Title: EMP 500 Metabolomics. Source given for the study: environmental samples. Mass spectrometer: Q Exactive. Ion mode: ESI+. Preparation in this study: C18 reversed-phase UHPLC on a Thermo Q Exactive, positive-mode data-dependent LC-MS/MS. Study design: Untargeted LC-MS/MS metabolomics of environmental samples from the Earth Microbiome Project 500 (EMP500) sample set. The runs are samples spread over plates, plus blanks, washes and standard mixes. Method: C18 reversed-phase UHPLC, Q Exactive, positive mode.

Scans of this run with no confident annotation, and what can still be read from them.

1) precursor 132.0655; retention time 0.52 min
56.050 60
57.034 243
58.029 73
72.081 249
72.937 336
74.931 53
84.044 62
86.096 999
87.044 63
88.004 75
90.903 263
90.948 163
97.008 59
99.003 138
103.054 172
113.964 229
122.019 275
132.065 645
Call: Tentative composition C5H10NO3+. Much of the strong signal is not assigned to this ion.

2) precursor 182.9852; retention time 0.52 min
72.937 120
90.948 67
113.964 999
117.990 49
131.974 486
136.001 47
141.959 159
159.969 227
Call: Likely inorganic or metal-containing ion.

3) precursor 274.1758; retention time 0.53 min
86.096 999 C5H12N+
157.134 802 C8H17N2O+
161.092 58 C6H13N2O3+
185.129 270 C9H17N2O2+
203.139 50 C9H19N2O3+
Call: Likely formula C12H23N3O4 ([M+H]+, ion C12H24N3O4+). Likely class: Polypeptides.
Structure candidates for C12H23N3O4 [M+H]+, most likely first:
  0.27 Leu-Ala-Ala, CC(C)CC(N)C(=O)NC(C)C(=O)NC(C)C(=O)O
  0.11 Ile-Ala-Ala, CCC(C)C(N)C(=O)NC(C)C(=O)NC(C)C(=O)O
  0.06 Ala-Ile-Ala, CCC(C)C(NC(=O)C(C)N)C(=O)NC(C)C(=O)O
  0.04 Ala-Leu-Ala, CC(C)CC(NC(=O)C(C)N)C(=O)NC(C)C(=O)O
  0.52 none of these

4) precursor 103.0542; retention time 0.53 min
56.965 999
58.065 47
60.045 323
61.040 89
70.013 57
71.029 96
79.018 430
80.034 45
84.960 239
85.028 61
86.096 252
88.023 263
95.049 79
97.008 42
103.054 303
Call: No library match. Formula: undetermined.

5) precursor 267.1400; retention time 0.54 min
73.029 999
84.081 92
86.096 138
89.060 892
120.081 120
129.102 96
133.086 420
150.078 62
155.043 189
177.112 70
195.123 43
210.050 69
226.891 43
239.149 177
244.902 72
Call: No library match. Formula: undetermined. By mass alone: 89.060 C4H9O2+, 73.029 C3H5O2+.

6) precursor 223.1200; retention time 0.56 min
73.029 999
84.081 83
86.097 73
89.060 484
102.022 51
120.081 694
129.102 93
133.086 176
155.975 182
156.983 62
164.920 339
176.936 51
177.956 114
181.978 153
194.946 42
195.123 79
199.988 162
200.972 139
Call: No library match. Formula: undetermined. By mass alone: 129.102 C6H13N2O+, 120.081 C8H10N+, 89.060 C4H9O2+, 86.097 C5H12N+, 84.081 C5H10N+, 73.029 C3H5O2+.

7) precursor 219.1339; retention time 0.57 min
56.965 93
60.045 999 C2H6NO+
86.096 598 C5H12N+
87.044 108 C4H7O2+
87.055 50 C3H7N2O+
90.055 244 C3H8NO2+
132.102 830 C6H14NO2+
154.932 124
172.943 650
173.128 429 C8H17N2O2+
184.097 63 C9H14NO3+
190.953 610
195.959 112
201.123 85 C9H17N2O3+
202.107 95 C9H16NO4+
213.969 103
219.134 162 C9H19N2O4+ precursor
Call: [M+H]+ of C9H18N2O4; a weak lead is Serylleucine, CC(C)CC(NC(=O)C(N)CO)C(=O)O or something close to it. Likely class: Carboxylic acids and derivatives.
Structure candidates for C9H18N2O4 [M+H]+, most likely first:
  0.61 Serylleucine, CC(C)CC(NC(=O)C(N)CO)C(=O)O
  0.05 Ser-Ile, CCC(C)C(NC(=O)C(N)CO)C(=O)O
  0.34 none of these

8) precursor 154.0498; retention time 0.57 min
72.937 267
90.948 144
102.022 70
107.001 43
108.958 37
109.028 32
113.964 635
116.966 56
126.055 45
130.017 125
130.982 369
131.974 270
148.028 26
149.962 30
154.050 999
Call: Likely inorganic or metal-containing ion.

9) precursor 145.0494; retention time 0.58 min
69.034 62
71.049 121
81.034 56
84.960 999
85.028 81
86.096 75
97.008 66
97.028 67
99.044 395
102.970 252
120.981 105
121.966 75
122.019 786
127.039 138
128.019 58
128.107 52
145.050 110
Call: Tentative composition C6H9O4+. Much of the strong signal is not assigned to this ion.

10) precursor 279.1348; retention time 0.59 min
56.050 172 C3H6N+
70.066 171 C4H8N+
74.060 437 C3H8NO+
80.948 143
84.045 63 C4H6NO+
86.097 192 C5H12N+
87.044 68 C4H7O2+
116.071 999 C5H10NO2+
136.076 882 C8H10NO+
141.102 291 C7H13N2O+
149.024 186 C8H5O3+
164.921 180
169.134 342
187.109 130 C8H15N2O3+
215.139 919
233.132 248
261.127 50
279.136 349 C14H19N2O4+ precursor
Call: Likely formula C14H18N2O4 ([M+H]+, ion C14H19N2O4+).

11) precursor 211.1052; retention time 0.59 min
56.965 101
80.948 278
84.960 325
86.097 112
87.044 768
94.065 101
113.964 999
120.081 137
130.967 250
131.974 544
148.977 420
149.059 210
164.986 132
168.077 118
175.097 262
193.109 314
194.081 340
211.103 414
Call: Ion formula C8H16N2NaO3+; adduct and structure open. This ion alone may not settle the call. Much of the strong signal is not assigned to this ion.

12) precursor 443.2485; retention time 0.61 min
70.065 44
73.029 999 C3H5O2+
84.081 58
89.060 823 C4H9O2+
133.086 521 C6H13O3+
164.920 53
225.122 53
Call: Likely formula C19H38O11 ([M+H]+, ion C19H39O11+).
Structure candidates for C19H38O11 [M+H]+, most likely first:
  0.17 O=COCCOCCOCCOCCOCCOCCOCCOCCOCCO (in silico)
  0.05 O=C(O)CCOCCOCCOCCOCCOCCOCCOCCOCCO
  0.78 none of these

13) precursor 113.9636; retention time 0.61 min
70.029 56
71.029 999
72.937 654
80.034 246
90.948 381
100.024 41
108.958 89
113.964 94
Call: Likely iron adduct ion: FeC2H4NO+. A better scan would help confirm this.

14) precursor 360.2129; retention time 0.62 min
72.081 363 C4H10N+
84.081 184 C5H10N+
86.096 999 C5H12N+
102.091 56 C5H12NO+
129.102 306 C6H13N2O+
148.060 135 C5H10NO4+
185.165 575 C10H21N2O+
199.180 60 C11H23N2O+
213.160 288 C11H21N2O2+
247.129 79 C10H19N2O5+
261.144 49 C11H21N2O5+
Call: [M+H]+ of C16H29N3O6; a weak lead is Ile-Val-Glu, CCC(C)C(N)C(=O)NC(C(=O)NC(CCC(=O)O)C(=O)O)C(C)C or something close to it. Likely class: Polypeptides.
Structure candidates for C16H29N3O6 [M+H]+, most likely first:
  0.18 Leu-Val-Glu, CC(C)CC(N)C(=O)NC(C(=O)NC(CCC(=O)O)C(=O)O)C(C)C
  0.09 Ile-Val-Glu, CCC(C)C(N)C(=O)NC(C(=O)NC(CCC(=O)O)C(=O)O)C(C)C
  0.04 Val-Leu-Glu, CC(C)CC(NC(=O)C(N)C(C)C)C(=O)NC(CCC(=O)O)C(=O)O
  0.69 none of these

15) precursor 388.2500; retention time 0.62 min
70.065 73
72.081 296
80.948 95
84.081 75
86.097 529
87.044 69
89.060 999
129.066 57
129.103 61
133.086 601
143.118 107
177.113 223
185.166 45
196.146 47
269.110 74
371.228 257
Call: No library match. Candidate ion formulas, none certain: C20H38NO4S+ 0.17. By mass alone: 143.118 C7H15N2O+, 133.086 C6H13O3+, 129.103 C6H13N2O+, 129.066 C5H9N2O2+, 89.060 C4H9O2+, 87.044 C4H7O2+, 86.097 C5H12N+, 84.081 C5H10N+, 72.081 C4H10N+, 70.065 C4H8N+.
